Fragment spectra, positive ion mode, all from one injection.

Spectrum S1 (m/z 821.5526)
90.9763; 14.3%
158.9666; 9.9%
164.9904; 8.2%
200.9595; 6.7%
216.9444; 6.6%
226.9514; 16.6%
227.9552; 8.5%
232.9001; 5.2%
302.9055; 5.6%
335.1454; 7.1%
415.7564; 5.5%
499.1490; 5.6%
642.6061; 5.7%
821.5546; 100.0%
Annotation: Best ion formula, uncertain: C48H78NaO9+. Another ion of the same compound would help confirm this. RT = 6.9 min

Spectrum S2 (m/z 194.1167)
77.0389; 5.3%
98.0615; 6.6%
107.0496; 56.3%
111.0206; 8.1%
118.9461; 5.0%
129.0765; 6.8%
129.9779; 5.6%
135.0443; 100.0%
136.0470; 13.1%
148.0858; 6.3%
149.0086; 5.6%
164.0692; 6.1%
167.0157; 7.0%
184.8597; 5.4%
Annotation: Ion formula C11H16NO2+; adduct and structure open. This scan alone may not settle the call. (p = 0.97). RT = 6.1 min.
Assigned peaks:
- 135.0443 C8H7O2+
- 107.0496 C7H7O+
- 77.0389 C6H5+

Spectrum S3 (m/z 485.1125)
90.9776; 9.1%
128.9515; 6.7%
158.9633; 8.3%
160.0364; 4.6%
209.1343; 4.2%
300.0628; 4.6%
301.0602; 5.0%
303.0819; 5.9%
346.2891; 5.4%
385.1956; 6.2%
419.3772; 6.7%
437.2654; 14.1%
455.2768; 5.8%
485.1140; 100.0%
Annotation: Best ion formula, uncertain: C23H21F3N2NaO3S+. Another ion of the same compound would help confirm this. RT = 6.8 min

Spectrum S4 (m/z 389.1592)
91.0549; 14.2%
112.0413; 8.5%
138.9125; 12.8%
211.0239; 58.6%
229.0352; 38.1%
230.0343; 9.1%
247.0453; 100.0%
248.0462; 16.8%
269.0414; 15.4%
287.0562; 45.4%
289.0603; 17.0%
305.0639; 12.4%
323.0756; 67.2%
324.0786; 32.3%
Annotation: Small ions: 91.0549 C7H7+. RT = 6.3 min

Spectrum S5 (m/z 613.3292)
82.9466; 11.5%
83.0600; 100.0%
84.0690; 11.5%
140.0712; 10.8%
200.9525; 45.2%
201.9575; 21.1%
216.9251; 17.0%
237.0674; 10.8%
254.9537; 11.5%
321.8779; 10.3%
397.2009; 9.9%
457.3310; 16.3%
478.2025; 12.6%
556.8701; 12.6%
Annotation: Best ion formula, uncertain: C34H37N12+. This scan alone may not settle the call. Some main peaks are unassigned, so the spectrum may be mixed. RT = 6.9 min

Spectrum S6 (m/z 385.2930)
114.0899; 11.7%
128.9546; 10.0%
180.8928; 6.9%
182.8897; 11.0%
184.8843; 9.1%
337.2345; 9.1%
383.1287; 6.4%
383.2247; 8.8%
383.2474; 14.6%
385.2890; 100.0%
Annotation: Likely siloxane background ion. This scan alone may not settle the call. (p = 0.91). RT = 6.7 min

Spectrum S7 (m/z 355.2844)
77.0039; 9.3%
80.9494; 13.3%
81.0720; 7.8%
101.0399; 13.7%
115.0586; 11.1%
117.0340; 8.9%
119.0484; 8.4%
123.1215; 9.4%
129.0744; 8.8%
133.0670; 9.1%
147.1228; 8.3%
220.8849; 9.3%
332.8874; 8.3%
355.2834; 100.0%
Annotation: Best ion formula, uncertain: C21H39O4+. This scan alone may not settle the call. RT = 6.7 min

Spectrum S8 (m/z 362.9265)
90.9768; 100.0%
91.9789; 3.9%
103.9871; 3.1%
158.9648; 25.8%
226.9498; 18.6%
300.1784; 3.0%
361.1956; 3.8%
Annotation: Likely inorganic or metal-containing ion. (p = 0.80). RT = 7.0 min

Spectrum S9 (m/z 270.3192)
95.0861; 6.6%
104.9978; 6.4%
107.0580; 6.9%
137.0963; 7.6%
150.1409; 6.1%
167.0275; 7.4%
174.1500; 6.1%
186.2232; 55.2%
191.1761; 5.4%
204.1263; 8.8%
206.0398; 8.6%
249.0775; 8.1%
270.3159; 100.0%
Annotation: Unknown. RT = 6.2 min

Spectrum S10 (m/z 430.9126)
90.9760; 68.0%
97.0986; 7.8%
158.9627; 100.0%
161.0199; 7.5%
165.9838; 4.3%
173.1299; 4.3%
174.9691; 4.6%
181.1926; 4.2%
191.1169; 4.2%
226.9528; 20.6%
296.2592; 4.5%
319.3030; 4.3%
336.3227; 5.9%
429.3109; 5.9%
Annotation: Likely salt cluster ion: C6H6O12Na7+. (p = 0.84). RT = 6.8 min

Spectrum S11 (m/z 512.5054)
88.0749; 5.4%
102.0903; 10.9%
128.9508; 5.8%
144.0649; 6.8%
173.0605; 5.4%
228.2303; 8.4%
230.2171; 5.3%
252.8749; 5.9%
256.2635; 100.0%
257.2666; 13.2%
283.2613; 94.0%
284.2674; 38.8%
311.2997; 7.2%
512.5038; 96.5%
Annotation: Ion formula C32H66NO3+; adduct and structure open. This scan alone may not settle the call. RT = 6.7 min

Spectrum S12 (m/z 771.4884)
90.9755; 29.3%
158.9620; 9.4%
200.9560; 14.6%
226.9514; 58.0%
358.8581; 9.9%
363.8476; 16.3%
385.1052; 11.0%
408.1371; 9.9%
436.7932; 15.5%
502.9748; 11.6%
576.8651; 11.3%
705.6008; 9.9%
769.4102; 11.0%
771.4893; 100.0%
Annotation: Best ion formula, uncertain: C40H72N2O10P+. This scan alone may not settle the call. Some main peaks are unassigned, so the spectrum may be mixed. RT = 6.6 min

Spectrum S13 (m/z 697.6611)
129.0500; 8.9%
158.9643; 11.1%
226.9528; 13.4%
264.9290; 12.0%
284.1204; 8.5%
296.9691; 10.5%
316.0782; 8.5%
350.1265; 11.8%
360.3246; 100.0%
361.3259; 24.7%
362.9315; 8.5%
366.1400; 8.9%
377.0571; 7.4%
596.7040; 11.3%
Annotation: Best ion formula, uncertain: C44H86N2NaO2+. This scan alone may not settle the call. (p = 0.90). RT = 6.4 min

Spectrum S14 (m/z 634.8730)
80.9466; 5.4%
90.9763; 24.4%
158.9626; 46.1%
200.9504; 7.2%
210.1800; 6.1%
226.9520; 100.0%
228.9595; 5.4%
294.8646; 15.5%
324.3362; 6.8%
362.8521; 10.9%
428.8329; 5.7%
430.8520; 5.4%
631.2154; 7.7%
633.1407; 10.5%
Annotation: Likely inorganic or metal-containing ion. (p = 0.80). RT = 7.0 min

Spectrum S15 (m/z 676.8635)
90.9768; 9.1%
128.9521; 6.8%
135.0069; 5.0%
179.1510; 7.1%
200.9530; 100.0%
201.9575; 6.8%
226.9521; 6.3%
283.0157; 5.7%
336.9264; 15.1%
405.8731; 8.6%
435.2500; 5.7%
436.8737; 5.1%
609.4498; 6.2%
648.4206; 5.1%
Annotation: Likely inorganic or metal-containing ion. This scan alone may not settle the call. (p = 0.78). RT = 7.0 min

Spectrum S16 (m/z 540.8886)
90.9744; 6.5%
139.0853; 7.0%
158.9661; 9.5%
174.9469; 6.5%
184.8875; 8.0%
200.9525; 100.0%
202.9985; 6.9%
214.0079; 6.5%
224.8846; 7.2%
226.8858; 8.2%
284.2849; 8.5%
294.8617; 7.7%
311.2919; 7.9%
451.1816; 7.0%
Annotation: Likely inorganic or metal-containing ion. This scan alone may not settle the call. (p = 0.73). RT = 6.8 min

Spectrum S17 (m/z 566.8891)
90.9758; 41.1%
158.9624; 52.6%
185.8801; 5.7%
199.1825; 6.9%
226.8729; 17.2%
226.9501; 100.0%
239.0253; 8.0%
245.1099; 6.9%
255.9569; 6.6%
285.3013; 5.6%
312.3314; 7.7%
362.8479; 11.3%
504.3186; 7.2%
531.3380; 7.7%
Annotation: Likely inorganic or metal-containing ion. This scan alone may not settle the call. (p = 0.78). RT = 6.9 min

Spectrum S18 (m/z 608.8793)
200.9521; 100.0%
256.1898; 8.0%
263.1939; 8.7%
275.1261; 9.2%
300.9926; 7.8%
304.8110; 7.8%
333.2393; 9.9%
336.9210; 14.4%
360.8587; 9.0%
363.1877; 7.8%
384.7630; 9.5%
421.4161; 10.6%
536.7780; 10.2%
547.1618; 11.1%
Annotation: Likely inorganic or metal-containing ion. This scan alone may not settle the call. (p = 0.78). RT = 6.5 min

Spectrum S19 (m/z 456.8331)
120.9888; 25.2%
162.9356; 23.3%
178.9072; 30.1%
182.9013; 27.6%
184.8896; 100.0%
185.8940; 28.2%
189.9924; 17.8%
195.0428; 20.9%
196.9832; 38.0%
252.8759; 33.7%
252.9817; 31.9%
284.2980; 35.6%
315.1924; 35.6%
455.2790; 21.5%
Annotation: Likely inorganic or metal-containing ion. (p = 0.65). RT = 6.8 min

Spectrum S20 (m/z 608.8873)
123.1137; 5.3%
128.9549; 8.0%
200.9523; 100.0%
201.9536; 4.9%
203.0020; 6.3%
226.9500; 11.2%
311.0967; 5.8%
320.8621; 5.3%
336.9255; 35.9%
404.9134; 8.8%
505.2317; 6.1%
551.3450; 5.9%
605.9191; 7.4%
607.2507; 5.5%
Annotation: Likely inorganic or metal-containing ion. This scan alone may not settle the call. (p = 0.78). RT = 6.9 min

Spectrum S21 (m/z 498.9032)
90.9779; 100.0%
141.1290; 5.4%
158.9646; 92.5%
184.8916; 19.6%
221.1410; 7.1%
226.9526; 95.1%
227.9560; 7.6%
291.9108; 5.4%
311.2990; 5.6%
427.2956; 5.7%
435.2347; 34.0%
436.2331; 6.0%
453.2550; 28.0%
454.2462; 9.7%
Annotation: Likely inorganic or metal-containing ion. (p = 0.80). RT = 7.0 min

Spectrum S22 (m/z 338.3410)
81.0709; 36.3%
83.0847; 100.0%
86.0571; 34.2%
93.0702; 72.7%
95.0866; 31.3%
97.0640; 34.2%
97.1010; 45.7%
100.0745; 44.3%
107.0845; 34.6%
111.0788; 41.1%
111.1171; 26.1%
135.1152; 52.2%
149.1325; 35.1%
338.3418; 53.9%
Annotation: Ion formula C22H44NO+; adduct and structure open. This scan alone may not settle the call. RT = 6.3 min

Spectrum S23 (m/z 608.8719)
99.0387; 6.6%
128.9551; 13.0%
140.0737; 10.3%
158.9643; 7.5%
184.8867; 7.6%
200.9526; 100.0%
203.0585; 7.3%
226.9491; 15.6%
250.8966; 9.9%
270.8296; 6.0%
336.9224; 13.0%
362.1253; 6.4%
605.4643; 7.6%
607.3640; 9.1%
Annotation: Likely inorganic or metal-containing ion. (p = 0.65). RT = 6.8 min

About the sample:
Organism or sample type: Parabacteroides johnsonii
MS platform: maXis
Preparation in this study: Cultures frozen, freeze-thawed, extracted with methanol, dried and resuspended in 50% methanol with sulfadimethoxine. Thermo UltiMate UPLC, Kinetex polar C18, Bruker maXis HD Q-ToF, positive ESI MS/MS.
Extract: methanol
Time: 72 h anaerobic incubation
Medium: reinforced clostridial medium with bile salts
Material: bacterial culture
Strain: Parabacteroides johnsonii CL02T12C29
Method: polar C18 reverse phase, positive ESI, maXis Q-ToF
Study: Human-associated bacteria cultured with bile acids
